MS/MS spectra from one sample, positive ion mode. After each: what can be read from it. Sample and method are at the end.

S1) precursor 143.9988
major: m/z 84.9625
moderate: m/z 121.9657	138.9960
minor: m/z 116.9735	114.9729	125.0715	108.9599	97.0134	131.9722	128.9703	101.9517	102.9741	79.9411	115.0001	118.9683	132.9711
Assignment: Reads as inorganic or metal-containing ion. RT 9.4 min.

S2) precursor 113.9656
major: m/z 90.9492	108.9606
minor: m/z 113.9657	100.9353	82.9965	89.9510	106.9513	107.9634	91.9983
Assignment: Likely iron adduct ion: FeC2H4NO+. RT 9.2 min.

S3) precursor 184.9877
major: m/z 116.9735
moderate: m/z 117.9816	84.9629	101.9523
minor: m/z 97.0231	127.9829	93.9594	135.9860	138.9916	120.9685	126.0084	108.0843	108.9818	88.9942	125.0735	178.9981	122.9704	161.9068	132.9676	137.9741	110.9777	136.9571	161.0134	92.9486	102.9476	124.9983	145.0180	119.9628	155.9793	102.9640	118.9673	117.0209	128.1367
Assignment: Reads as inorganic or metal-containing ion. RT 9.1 min.

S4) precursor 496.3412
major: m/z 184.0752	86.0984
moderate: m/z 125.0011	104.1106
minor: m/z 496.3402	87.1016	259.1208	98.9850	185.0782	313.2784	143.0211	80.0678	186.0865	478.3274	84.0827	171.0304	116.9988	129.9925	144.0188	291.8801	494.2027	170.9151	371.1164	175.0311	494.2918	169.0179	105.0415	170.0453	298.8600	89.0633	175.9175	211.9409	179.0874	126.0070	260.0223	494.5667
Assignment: Composition C24H51NO7P+; not identified further. This scan alone may not settle the call. RT 8.8 min.

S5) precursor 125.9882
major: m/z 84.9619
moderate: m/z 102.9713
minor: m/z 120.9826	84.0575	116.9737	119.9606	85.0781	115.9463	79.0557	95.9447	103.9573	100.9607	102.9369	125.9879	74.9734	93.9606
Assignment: Reads as inorganic or metal-containing ion. RT 9.2 min.

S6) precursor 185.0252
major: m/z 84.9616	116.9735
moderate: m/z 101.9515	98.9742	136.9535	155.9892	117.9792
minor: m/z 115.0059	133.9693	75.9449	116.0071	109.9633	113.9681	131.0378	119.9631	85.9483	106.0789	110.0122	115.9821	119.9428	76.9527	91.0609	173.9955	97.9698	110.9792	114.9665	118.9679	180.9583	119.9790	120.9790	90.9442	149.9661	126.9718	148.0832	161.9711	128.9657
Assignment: Reads as inorganic or metal-containing ion. RT 9.2 min.

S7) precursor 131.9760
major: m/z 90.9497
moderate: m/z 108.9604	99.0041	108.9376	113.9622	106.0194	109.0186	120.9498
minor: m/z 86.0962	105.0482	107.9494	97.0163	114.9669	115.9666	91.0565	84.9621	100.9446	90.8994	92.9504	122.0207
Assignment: Reads as inorganic or metal-containing ion. RT 9.4 min.

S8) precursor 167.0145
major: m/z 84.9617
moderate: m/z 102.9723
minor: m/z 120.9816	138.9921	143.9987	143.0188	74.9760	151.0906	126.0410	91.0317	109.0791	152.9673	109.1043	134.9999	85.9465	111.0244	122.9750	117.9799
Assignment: Reads as inorganic or metal-containing ion. RT 9.2 min.

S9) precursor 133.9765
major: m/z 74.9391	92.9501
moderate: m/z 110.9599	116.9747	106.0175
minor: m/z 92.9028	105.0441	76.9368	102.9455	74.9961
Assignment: Reads as inorganic or metal-containing ion. RT 8.9 min.

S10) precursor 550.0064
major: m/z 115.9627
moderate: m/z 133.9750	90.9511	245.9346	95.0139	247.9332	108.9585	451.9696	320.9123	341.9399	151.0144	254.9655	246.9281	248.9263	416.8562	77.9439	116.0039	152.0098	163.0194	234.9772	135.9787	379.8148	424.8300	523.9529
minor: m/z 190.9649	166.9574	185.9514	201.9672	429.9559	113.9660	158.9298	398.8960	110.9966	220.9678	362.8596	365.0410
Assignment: Reads as inorganic or metal-containing ion. RT 9.2 min.

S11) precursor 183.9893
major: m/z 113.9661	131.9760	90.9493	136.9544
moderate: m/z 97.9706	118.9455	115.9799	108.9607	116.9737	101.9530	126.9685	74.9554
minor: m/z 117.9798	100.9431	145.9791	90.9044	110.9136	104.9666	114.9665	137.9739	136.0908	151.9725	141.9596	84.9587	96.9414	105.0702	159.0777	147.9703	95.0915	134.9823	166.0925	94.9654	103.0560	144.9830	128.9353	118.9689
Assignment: Reads as inorganic or metal-containing ion. RT 9.4 min.

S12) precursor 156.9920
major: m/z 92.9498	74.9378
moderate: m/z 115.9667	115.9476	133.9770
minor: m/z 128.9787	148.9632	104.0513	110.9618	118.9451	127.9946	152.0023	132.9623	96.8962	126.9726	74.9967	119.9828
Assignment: Reads as inorganic or metal-containing ion. This scan alone may not settle the call. RT 9.0 min.

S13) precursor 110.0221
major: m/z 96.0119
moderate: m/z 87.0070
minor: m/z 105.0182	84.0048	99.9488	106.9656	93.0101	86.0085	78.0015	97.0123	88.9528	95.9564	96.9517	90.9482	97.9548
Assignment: Unknown. RT 9.4 min.

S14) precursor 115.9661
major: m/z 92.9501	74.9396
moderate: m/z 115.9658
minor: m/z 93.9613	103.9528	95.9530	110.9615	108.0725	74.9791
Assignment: Reads as inorganic or metal-containing ion. RT 8.9 min.

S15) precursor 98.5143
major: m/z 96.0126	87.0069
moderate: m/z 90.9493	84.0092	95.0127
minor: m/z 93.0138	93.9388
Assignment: Unassigned. RT 9.3 min.

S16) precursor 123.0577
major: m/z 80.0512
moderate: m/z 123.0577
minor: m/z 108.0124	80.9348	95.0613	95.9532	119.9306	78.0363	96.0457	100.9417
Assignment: Losses from the precursor: HNCO to 80.0512, CH3NO to 78.0363. Small ions: 95.0613 C5H7N2+. RT 9.0 min.

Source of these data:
Organism or sample type: Mus musculus
MS platform: maXis
Sample: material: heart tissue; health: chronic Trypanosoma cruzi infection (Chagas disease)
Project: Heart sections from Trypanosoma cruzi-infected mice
